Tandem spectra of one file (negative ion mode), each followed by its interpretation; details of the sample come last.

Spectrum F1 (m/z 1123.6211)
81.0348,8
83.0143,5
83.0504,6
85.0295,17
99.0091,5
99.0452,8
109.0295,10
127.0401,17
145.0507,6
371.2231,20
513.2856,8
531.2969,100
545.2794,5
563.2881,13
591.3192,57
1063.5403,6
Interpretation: Fragments with one fitting formula: 127.0401 C6H7O3-, 109.0295 C6H5O2-, 85.0295 C4H5O2-. No formula scored well. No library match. Energy setting: 27.5.

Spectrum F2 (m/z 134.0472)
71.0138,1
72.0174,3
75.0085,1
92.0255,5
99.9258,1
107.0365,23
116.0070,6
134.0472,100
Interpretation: Precursor loses HCN to 107.0365. Ranked ion formulas (unconfirmed): C5H4N5- (score 0.86, explains 46%). The first would be C5H5N5 as [M-H]-. Under C5H4N5-: fragment formulas: 107.0365 C4H3N4-, 92.0255 C4H2N3-. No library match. Energy setting: 27.5.

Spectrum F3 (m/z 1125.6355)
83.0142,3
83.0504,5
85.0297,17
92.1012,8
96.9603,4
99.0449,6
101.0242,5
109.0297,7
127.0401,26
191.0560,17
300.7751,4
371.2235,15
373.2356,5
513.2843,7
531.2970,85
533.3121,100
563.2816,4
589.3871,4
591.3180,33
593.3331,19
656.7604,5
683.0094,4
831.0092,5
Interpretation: Fragments with one fitting formula: 127.0401 C6H7O3-, 109.0297 C6H5O2-, 85.0297 C4H5O2-. No formula scored well. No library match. Energy setting: 27.5.

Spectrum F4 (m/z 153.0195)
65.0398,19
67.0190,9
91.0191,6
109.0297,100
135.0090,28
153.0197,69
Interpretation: Precursor loses H2O to 135.0090, CO2 to 109.0297. Best ion formula, uncertain: C7H5O4-. This spectrum alone may not be enough to confirm it. Estimated probability 0.77. Energy setting: 27.5.
Possible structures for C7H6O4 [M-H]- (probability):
2-hydroxy-4-oxocyclohexa-1,5-diene-1-carboxylic acid, O=C1C=CC(C(=O)O)=C(O)C1: 0.11
2,3-Dihydroxybenzoic acid, O=C(O)c1cccc(O)c1O: 0.03
2,6-Dihydroxybenzoic acid, O=C(O)c1c(O)cccc1O: 0.03
none of these: 0.83

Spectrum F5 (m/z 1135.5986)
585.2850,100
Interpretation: Best ion formula, uncertain: C66H87O16-. Some main peaks are unassigned, so the spectrum may be mixed. Energy setting: 27.5.

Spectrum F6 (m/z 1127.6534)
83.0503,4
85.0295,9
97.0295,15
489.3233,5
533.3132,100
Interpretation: Fragments with one fitting formula: 97.0295 C5H5O2-, 85.0295 C4H5O2-. No formula scored well. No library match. Energy setting: 27.5.

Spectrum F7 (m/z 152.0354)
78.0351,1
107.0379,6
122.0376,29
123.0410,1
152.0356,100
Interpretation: Ion C7H6NO3-, likely [M-H]- of C7H7NO3; structure open. Energy setting: 27.5.

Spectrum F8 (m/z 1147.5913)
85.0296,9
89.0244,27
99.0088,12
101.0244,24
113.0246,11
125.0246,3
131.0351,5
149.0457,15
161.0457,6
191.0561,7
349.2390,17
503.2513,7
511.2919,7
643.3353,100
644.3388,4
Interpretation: Peaks explained: 643.3353 C32H51O13-, 349.2390 C21H33O4-, 149.0457 C5H9O5-, 101.0244 C4H5O3-, 99.0088 C4H3O3-, 89.0244 C3H5O3-. Best ion formula, uncertain: C56H91O24-. Estimated probability 0.88. Energy setting: 27.5.

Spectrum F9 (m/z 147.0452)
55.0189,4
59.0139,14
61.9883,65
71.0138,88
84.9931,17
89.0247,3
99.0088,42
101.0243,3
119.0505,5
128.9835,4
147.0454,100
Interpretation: Main product ions: 119.0505 C8H7O-, 71.0138 C3H3O2-, 59.0139 C2H3O2-, 55.0189 C3H3O-. Composition C9H7O2-; not identified further. Energy setting: 27.5.

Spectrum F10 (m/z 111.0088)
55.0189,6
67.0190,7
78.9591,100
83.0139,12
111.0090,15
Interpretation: Precursor loses CO to 83.0139. Fragments: 83.0139 C4H3O2-, 67.0190 C4H3O-, 55.0189 C3H3O-. Ion C5H3O3-, likely [M-H]- of C5H4O3; structure open. Some main peaks are unassigned, so the spectrum may be mixed. Energy setting: 27.5.

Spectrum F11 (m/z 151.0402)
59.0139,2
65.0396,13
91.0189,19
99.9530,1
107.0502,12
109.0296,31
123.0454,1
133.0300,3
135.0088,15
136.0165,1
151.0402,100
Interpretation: Precursor loses C2H2O to 109.0296, CO2 to 107.0502, C2H4O2 to 91.0189, C3H2O3 to 65.0396. Best ion formula, uncertain: C8H7O3-. This spectrum alone may not be enough to confirm it. Estimated probability 0.77. Energy setting: 27.5.

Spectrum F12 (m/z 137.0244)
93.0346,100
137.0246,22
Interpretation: Precursor loses CO2 to 93.0346. [M-H]- of C7H6O3; best candidate, uncertain: Salicylic acid, O=C(O)c1ccccc1O. Estimated probability 0.52. Energy setting: 27.5.
Possible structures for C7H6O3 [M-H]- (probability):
Salicylic acid, O=C(O)c1ccccc1O: 0.52
4-Hydroxybenzoic acid, O=C(O)c1ccc(O)cc1: 0.18
O=C(O)C1=CC(=CO)C=C1: 0.05
none of these: 0.25

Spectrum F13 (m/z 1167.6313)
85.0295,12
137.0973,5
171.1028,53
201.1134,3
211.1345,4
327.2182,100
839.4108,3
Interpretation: Fragments with one fitting formula: 171.1028 C9H15O3-, 137.0973 C9H13O-, 85.0295 C4H5O2-. No formula scored well. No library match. Energy setting: 27.5.

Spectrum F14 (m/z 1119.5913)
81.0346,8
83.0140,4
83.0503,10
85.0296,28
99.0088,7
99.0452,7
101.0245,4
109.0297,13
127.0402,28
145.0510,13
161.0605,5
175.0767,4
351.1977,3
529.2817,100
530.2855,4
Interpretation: Fragments with one fitting formula: 127.0402 C6H7O3-, 109.0297 C6H5O2-, 85.0296 C4H5O2-. No formula scored well. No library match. Energy setting: 27.5.

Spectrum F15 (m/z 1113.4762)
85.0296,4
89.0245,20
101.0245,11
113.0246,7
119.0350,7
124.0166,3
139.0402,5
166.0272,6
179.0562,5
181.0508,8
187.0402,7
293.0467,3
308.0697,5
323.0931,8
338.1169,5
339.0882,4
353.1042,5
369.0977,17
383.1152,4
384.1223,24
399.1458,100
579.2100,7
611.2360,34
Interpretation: Fragments with one fitting formula: 113.0246 C5H5O3-, 101.0245 C4H5O3-, 89.0245 C3H5O3-. No formula scored well. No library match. Energy setting: 27.5.

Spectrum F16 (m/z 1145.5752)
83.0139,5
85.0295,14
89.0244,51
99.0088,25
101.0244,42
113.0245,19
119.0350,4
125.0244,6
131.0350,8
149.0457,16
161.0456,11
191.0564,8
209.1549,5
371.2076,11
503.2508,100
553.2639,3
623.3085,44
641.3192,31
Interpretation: Assigned ions: 503.2508 C24H39O11-, 89.0244 C3H5O3-. Best ion formula, uncertain: C56H89O24-. Estimated probability 0.89. Energy setting: 27.5.

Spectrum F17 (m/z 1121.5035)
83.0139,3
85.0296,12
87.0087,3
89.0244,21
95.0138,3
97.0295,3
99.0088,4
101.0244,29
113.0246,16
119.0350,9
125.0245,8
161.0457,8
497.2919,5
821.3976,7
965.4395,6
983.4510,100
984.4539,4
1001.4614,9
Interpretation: Fragments with one fitting formula: 113.0246 C5H5O3-, 101.0244 C4H5O3-, 89.0244 C3H5O3-. No formula scored well. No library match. Energy setting: 27.5.

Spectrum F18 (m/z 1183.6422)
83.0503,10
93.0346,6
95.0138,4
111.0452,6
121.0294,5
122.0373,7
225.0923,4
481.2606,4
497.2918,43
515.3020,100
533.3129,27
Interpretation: Fragments with one fitting formula: 111.0452 C6H7O2-, 93.0346 C6H5O-, 83.0503 C5H7O-. No formula scored well. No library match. Energy setting: 27.5.

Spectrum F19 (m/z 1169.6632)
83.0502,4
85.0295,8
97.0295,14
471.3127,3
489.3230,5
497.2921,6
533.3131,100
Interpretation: Fragments with one fitting formula: 97.0295 C5H5O2-, 85.0295 C4H5O2-. No formula scored well. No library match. Energy setting: 27.5.

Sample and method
Study organism: Crataegus pinnatifida
Acquired on: Q Exactive
Project: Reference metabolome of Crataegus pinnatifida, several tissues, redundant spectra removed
